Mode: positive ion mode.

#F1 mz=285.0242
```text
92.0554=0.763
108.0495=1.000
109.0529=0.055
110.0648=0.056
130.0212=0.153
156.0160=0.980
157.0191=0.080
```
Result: [M+H]+ of C10H9ClN4O2S, probably Sulfachloropyridazine, Nc1ccc(S(=O)(=O)Nc2ccc(Cl)nn2)cc1. Some main peaks are unassigned, so the spectrum may be mixed. Eluted at 204 s.

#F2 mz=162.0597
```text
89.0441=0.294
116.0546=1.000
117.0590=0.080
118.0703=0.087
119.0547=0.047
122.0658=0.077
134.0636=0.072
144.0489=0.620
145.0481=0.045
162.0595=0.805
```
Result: Ion formula C6H12NO2S+; adduct and structure open. A better scan would help confirm this. Eluted at 206 s.
Fragment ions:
- 116.0546 C5H10NS+ loss of CH2O2
- 118.0703 C5H12NS+ loss of CO2
- 119.0547 C5H11OS+ loss of HNCO
- 134.0636 C5H12NOS+ loss of CO
- 144.0489 C6H10NOS+ loss of H2O
- 162.0595 C6H12NO2S+ precursor

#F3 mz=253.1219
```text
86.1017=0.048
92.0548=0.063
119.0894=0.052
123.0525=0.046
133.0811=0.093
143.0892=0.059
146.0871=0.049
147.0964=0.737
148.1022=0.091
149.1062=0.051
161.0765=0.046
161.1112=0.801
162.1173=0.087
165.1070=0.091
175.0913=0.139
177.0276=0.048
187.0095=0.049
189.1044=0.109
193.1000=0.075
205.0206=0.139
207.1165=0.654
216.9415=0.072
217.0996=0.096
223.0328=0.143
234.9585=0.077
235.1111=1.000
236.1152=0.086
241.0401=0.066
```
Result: Tentative composition C12H17N2O4+. Another ion of the same compound would help confirm this. Some main peaks are unassigned, so the spectrum may be mixed. Eluted at 206 s.

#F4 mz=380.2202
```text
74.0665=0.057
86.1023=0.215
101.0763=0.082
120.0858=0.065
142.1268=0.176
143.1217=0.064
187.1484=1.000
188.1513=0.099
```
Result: Likely formula C19H29N3O5 ([M+H]+, ion C19H30N3O5+). Likely class: Polypeptides. Eluted at 207 s.
Fragment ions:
- 187.1484 C14H19+
Chance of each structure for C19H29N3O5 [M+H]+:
- Thr-Leu-Phe, CC(C)CC(NC(=O)C(N)C(C)O)C(=O)NC(Cc1ccccc1)C(=O)O, p=0.12
- Thr-Ile-Phe, CCC(C)C(NC(=O)C(N)C(C)O)C(=O)NC(Cc1ccccc1)C(=O)O, p=0.11
- other, p=0.77

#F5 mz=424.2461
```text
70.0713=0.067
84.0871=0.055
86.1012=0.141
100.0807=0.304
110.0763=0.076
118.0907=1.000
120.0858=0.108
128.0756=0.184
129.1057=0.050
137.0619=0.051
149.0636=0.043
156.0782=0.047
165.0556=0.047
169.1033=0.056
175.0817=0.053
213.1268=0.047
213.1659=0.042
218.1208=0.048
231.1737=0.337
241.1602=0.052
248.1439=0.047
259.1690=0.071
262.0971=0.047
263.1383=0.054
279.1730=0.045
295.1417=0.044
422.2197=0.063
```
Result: Ion formula C21H34N3O6+; adduct and structure open. A better scan would help confirm this. Some main peaks are unassigned, so the spectrum may be mixed. Eluted at 209 s.

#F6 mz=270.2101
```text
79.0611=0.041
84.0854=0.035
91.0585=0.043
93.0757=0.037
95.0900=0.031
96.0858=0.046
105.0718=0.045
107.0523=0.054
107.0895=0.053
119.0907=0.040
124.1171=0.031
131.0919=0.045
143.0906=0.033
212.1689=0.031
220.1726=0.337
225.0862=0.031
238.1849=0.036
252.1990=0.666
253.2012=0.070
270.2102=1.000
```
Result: Formula candidates: C15H28NO3+, score 0.75. The first would be C15H27NO3 as [M+H]+. If C15H28NO3+: assigned ions: 252.1990 C15H26NO2+, 220.1726 C14H22NO+, 105.0718 C8H9+. Losses from the precursor: H2O to 252.1990. Eluted at 211 s.

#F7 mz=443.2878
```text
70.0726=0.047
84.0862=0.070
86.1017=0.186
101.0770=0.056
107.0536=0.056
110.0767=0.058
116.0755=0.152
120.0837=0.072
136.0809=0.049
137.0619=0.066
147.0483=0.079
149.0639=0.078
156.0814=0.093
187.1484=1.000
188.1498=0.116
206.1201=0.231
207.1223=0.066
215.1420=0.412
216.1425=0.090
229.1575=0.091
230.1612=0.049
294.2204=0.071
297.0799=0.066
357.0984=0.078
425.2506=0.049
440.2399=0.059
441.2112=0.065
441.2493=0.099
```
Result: Likely formula C21H38N4O6 ([M+H]+, ion C21H39N4O6+). A better scan would help confirm this. Eluted at 211 s.
Fragment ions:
- 137.0619 C8H9O2+
- 156.0814 C11H10N+
- 187.1484 C14H19+
- 206.1201 C12H16NO2+
- 215.1420 C10H19N2O3+
- 229.1575 C11H21N2O3+
- 294.2204 C16H28N3O2+

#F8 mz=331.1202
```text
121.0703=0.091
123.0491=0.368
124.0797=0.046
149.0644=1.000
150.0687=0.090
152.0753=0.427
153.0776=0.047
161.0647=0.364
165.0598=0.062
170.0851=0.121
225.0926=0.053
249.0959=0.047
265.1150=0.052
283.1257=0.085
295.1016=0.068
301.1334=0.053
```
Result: Tentative composition C18H19O6+. A better scan would help confirm this. Some main peaks are unassigned, so the spectrum may be mixed. Eluted at 212 s.

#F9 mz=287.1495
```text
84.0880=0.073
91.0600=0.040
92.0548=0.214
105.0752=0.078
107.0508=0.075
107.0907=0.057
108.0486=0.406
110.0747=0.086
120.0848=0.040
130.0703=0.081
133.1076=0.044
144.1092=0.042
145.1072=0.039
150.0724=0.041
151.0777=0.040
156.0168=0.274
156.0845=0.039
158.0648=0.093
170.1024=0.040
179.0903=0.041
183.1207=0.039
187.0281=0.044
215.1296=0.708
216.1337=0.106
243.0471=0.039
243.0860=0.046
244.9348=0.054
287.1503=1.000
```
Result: Tentative composition C12H24NaO6+. A better scan would help confirm this. Eluted at 214 s.

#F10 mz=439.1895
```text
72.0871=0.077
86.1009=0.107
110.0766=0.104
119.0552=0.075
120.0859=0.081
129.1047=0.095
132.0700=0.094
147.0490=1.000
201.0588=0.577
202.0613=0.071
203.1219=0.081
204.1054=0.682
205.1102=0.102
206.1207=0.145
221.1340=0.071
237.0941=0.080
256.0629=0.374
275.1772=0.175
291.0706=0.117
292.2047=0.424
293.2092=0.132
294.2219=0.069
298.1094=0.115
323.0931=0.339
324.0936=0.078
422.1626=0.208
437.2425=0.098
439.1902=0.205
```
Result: Tentative composition C24H27N2O6+. A better scan would help confirm this. Eluted at 214 s.

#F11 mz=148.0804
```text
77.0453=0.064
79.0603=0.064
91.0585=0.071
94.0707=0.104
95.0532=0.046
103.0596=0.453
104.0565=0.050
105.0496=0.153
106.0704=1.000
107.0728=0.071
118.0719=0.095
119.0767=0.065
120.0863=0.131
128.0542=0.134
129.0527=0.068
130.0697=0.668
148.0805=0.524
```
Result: Likely formula C6H13NOS ([M+H]+, ion C6H14NOS+). A better scan would help confirm this. Eluted at 215 s.
Fragment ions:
- 91.0585 C4H11S+ loss of C2H3NO
- 103.0596 C5H11S+ loss of CH3NO
- 106.0704 C4H12NS+ loss of C2H2O
- 120.0863 C5H14NS+ loss of CO
- 130.0697 C6H12NS+ loss of H2O
- 148.0805 C6H14NOS+ precursor

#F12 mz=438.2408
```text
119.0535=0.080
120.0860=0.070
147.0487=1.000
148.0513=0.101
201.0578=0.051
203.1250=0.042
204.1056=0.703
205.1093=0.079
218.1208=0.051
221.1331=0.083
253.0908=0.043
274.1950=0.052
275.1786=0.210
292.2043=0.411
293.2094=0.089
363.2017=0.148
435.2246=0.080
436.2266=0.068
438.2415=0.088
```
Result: Ion formula C25H32N3O4+; adduct and structure open. A better scan would help confirm this. Some main peaks are unassigned, so the spectrum may be mixed. Eluted at 216 s.

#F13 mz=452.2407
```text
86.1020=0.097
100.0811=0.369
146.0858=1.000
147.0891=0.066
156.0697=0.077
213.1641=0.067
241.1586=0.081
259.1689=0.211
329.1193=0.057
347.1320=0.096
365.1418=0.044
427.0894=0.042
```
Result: Likely formula C22H33N3O7 ([M+H]+, ion C22H34N3O7+). Likely class: Carboxylic acids and derivatives. Eluted at 217 s.
Fragment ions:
- 213.1641 C16H21+

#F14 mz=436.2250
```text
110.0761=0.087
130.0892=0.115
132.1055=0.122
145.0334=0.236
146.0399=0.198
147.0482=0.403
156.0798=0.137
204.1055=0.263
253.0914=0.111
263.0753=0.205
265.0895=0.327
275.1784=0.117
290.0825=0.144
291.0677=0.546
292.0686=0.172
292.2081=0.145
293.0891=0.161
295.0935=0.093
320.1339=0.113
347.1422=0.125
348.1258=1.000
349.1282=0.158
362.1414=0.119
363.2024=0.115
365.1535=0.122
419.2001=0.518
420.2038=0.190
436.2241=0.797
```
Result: Likely formula C25H29N3O4 ([M+H]+, ion C25H30N3O4+). Eluted at 219 s.
Fragment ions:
- 265.0895 C17H13O3+
- 275.1784 C16H23N2O2+
- 290.0825 C18H12NO3+
- 291.0677 C18H11O4+
- 292.2081 C21H26N+
- 347.1422 C21H19N2O3+ loss of C4H11NO
- 348.1258 C21H18NO4+ loss of C4H12N2
- 362.1414 C22H20NO4+ loss of C3H10N2
- 365.1535 C21H21N2O4+ loss of C4H9N
- 419.2001 C25H27N2O4+ loss of NH3
- 436.2241 C25H30N3O4+ precursor
Chance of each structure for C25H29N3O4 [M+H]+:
- Cadabicine, O=C1C=Cc2ccc(O)c(c2)Oc2ccc(cc2)C=CC(=O)NCCCNCCCCN1, p=0.18
- O=C1C=Cc2ccc(cc2)Oc2cc(ccc2O)C=CC(=O)NCCCNCCCCN1 (in silico), p=0.08
- other, p=0.74

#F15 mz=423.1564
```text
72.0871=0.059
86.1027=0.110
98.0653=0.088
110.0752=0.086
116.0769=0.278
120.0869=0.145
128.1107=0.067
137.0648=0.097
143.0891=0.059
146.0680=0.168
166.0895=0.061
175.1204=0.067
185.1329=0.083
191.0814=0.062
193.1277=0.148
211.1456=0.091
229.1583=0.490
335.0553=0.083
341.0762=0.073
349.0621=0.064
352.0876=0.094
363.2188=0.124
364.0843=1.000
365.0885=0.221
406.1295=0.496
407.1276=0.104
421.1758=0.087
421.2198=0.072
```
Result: Formula candidates: C23H23N2O6+, score 0.56; C15H27N4O8S+, score 0.17. If C23H23N2O6+: main product ions: 407.1276 C22H19N2O6+, 406.1295 C23H20NO6+, 364.0843 C20H14NO6+, 341.0762 C17H13N2O6+, 335.0553 C19H11O6+, 191.0814 C10H11N2O2+, 185.1329 C14H17+. Losses from the precursor: NH3 to 406.1295, C3H9N to 364.0843. Eluted at 223 s.

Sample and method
Organism or sample type: Mus musculus
Instrument: impact
Preparation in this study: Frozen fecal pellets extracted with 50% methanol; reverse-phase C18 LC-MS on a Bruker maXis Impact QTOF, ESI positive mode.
Run details: health: Chagas disease (infected); method: LC-MS C18 positive ESI, maXis Impact; time: day 64 post-infection; treatment: Trypanosoma cruzi infection (CL+Luc); material: feces; infection phase: post; latitude and longitude as deposited: 32.84 N, 117.26 W; extract: 50% methanol
